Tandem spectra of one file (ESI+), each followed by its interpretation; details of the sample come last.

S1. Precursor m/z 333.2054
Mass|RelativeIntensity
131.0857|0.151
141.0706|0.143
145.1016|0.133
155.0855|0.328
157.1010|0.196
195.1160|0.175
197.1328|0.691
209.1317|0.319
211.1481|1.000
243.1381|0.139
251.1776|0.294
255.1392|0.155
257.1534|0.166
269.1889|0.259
C20H29O4+; most likely C20H28O4 as [M+H]+. No structure assigned. (p = 0.79). RT 274 s.
Peak formulas, by exact mass: 131.0857 C10H11+; 141.0706 C11H9+ (loss of C9H20O4); 145.1016 C11H13+ (loss of C9H16O4); 155.0855 C12H11+ (loss of C8H18O4); 157.1010 C12H13+ (loss of C8H16O4); 197.1328 C15H17+ (loss of C5H12O4); 211.1481 C16H19+ (loss of C4H10O4); 243.1381 C16H19O2+ (loss of C4H10O2); 257.1534 C17H21O2+ (loss of C3H8O2); 269.1889 C19H25O+ (loss of CH2O2 + H2O)
Chance of each structure for C20H28O4 [M+H]+: CC(C)(O)c1ccc2c(c1)C(O)CC1C(C)(C(=O)O)CCCC21C (0.15); CC12CCC3C(C(C(=O)O)C=C4CC(O)CCC43C)C1CCC2=O (0.04); other (0.81)

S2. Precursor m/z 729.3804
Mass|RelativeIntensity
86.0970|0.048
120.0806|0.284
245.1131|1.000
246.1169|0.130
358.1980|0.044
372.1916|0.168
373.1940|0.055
C36H53N6O10+; most likely C36H52N6O10 as [M+H]+. No structure assigned. Class: Polypeptides. (p = 0.75). RT 282 s.
Peak formulas, by exact mass: 86.0970 C5H12N+; 120.0806 C8H10N+; 245.1131 C10H17N2O5+; 358.1980 C16H28N3O6+; 372.1916 C20H26N3O4+

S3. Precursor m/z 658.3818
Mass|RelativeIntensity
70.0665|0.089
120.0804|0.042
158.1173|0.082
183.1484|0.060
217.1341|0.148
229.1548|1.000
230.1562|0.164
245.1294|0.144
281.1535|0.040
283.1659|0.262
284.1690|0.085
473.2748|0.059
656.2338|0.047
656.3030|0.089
C34H52N5O8+; most likely C34H51N5O8 as [M+H]+. No structure assigned. (p = 0.73). RT 316 s.
Peak formulas, by exact mass: 120.0804 C8H10N+; 158.1173 C8H16NO2+; 183.1484 C10H19N2O+; 217.1341 C13H17N2O+; 229.1548 C11H21N2O3+; 245.1294 C14H17N2O2+; 281.1535 C19H21O2+; 283.1659 C14H23N2O4+; 473.2748 C25H37N4O5+ (loss of C9H15NO3)

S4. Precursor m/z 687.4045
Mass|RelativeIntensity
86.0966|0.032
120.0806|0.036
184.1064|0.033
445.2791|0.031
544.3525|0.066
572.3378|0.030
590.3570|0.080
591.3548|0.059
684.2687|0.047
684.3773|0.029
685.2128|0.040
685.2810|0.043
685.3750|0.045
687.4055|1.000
C33H56N6NaO8+; most likely C33H56N6O8 as [M+Na]+. No structure assigned. Another ion of the same compound would help confirm this. (p = 0.90). RT 295 s.
Peak formulas, by exact mass: 86.0966 C5H12N+; 120.0806 C8H10N+; 687.4055 precursor

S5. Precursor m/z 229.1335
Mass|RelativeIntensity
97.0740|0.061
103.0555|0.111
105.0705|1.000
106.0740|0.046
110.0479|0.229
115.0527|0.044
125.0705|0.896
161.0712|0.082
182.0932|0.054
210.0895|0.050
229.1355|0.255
Ion formula probably C14H17N2O+. This spectrum alone may not be enough to confirm it. (p = 0.84). RT 298 s.
Peak formulas, by exact mass: 105.0705 C8H9+ (loss of C6H8N2O); 110.0479 C5H6N2O+•; 125.0705 C6H9N2O+ (loss of C8H8); 161.0712 C9H9N2O+ (loss of C5H8); 229.1355 precursor

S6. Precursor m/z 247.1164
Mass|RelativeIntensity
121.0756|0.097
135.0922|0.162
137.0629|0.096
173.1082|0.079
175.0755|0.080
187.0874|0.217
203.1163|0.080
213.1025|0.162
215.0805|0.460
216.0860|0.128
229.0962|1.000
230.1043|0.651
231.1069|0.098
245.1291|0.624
By mass alone: 135.0922 C8H11N2+, 121.0756 C7H9N2+. RT 275 s.

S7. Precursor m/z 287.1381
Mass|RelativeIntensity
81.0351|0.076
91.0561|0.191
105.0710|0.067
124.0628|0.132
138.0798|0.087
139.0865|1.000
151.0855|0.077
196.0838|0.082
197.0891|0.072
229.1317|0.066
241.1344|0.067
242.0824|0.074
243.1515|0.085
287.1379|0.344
By mass alone: 139.0865 C7H11N2O+. Ranked ion formulas (unconfirmed): C16H19N2O3+ 0.40. RT 290 s.

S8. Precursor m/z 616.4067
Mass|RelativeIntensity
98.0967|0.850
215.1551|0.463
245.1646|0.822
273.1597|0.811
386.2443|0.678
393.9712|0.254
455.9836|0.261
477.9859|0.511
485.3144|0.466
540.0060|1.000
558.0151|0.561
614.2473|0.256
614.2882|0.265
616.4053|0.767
By mass alone: 98.0967 C6H12N+. RT 289 s.

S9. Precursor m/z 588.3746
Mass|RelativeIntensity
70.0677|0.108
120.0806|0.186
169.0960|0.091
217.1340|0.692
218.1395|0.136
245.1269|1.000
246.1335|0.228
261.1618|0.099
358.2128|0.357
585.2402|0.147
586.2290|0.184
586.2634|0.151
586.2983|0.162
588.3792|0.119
Ion formula probably C31H50N5O6+. (p = 0.59). RT 281 s.
Peak formulas, by exact mass: 120.0806 C8H10N+; 217.1340 C13H17N2O+; 245.1269 C12H15N5O+•; 246.1335 C11H20NO5+; 358.2128 C20H28N3O3+; 588.3792 precursor
Chance of each structure for C31H49N5O6 [M+H]+: CC(C)CC(N)C(=O)NC(CC(C)C)C(=O)N1CCCC1C(=O)NC(Cc1ccccc1)C(=O)NC(C(=O)O)C(C)C (in silico) (0.05); CCC(C)C(NC(=O)C(NC(=O)C1CCCN1C(=O)C(N)Cc1ccccc1)C(C)CC)C(=O)NC(C(=O)O)C(C)C (0.03); CCC(C)C(N)C(=O)NC(C(=O)N1CCCC1C(=O)NC(Cc1ccccc1)C(=O)NC(C(=O)O)C(C)CC)C(C)C (in silico) (0.03); other (0.89)

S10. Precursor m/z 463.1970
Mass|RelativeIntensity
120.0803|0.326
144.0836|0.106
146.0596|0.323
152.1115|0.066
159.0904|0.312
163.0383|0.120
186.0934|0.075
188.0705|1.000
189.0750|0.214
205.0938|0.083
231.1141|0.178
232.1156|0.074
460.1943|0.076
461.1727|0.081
C25H27N4O5+; most likely C25H26N4O5 as [M+H]+. No structure assigned. Class: Carboxylic acids and derivatives. (p = 0.87). RT 274 s.
Peak formulas, by exact mass: 120.0803 C8H10N+; 146.0596 C9H8NO+; 163.0383 C9H7O3+; 188.0705 C11H10NO2+; 205.0938 C6H13N4O4+
Chance of each structure for C25H26N4O5 [M+H]+: O=C1CCC(C(=O)NC(Cc2ccccc2)C(=O)NC(Cc2c[nH]c3ccccc23)C(=O)O)N1 (in silico) (0.18); O=C(CCC1NC(=O)C(Cc2ccccc2)NC1=O)NC(Cc1c[nH]c2ccccc12)C(=O)O (0.10); other (0.72)

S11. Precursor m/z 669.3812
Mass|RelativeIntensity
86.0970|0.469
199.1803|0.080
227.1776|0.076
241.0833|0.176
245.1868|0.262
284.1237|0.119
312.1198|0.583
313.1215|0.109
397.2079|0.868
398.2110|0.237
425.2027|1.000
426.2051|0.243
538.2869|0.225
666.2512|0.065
C31H53N6O10+; most likely C31H52N6O10 as [M+H]+. No structure assigned. (p = 0.77). RT 277 s.
Peak formulas, by exact mass: 86.0970 C5H12N+; 199.1803 C11H23N2O+; 241.0833 C11H9N6O+; 245.1868 C12H25N2O3+; 284.1237 C12H18N3O5+; 312.1198 C13H18N3O6+; 425.2027 C19H29N4O7+; 538.2869 C25H40N5O8+ (loss of C6H13NO2)

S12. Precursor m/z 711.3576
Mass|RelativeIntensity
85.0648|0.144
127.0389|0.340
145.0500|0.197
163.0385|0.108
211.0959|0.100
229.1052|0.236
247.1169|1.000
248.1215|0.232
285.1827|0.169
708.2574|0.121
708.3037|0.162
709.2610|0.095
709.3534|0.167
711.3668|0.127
By mass alone: 127.0389 C6H7O3+, 85.0648 C5H9O+. RT 278 s.

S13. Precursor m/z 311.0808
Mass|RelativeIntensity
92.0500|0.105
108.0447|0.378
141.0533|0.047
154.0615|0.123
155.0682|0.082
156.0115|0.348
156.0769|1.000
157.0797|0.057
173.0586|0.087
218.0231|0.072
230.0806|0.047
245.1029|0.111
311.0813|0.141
[M+H]+ of C12H14N4O4S, probably Sulfadimethoxine, COc1cc(NS(=O)(=O)c2ccc(N)cc2)nc(OC)n1. Class: Benzene and substituted derivatives. (p = 0.79). RT 262 s.
Peak formulas, by exact mass: 92.0500 C6H6N+ from *c1ccc(N)cc1; 108.0447 C6H6NO+; 154.0615 C6H8N3O2+ from *Nc1cc(OC)nc(OC)n1; 156.0115 C6H6NO2S+ from *S(=O)(=O)c1ccc(N)cc1; 156.0769 C6H10N3O2+ from *Nc1cc(OC)nc(OC)n1; 218.0231 C6H8N3O4S+ from *S(=O)(=O)Nc1cc(OC)nc(OC)n1; 245.1029 C12H13N4O2+ (loss of H2O2S); 311.0813 precursor
Chance of each structure for C12H14N4O4S [M+H]+: Sulfadimethoxine, COc1cc(NS(=O)(=O)c2ccc(N)cc2)nc(OC)n1 (0.79); sulphamoprine, COc1cc(OC)nc(NS(=O)(=O)c2ccc(N)cc2)n1 (0.09); Sulfadoxine, COc1ncnc(NS(=O)(=O)c2ccc(N)cc2)c1OC (0.05); other (0.07)

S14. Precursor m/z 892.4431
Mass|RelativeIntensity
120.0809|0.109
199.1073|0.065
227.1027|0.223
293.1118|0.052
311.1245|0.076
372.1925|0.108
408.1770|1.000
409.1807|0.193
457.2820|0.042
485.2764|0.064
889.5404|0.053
C45H62N7O12+; most likely C45H61N7O12 as [M+H]+. No structure assigned. (p = 0.77). RT 292 s.
Peak formulas, by exact mass: 120.0809 C8H10N+; 199.1073 C9H15N2O3+; 227.1027 C10H15N2O4+; 485.2764 C26H37N4O5+

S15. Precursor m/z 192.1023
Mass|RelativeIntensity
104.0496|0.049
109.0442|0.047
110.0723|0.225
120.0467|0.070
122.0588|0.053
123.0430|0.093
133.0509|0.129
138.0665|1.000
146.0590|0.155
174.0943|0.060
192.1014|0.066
Ion formula probably C11H14NO2+. This spectrum alone may not be enough to confirm it. (p = 0.84). RT 261 s.
Peak formulas, by exact mass: 104.0496 C7H6N+ (loss of C4H8O2); 138.0665 C8H10O2+•; 146.0590 C9H8NO+ (loss of C2H6O); 192.1014 precursor

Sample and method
Source given for the study: food metagenome
MS platform: maXis
Sample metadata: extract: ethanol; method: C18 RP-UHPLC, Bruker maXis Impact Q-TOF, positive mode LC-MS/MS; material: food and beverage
Study: Global Foodomics dataset 3500
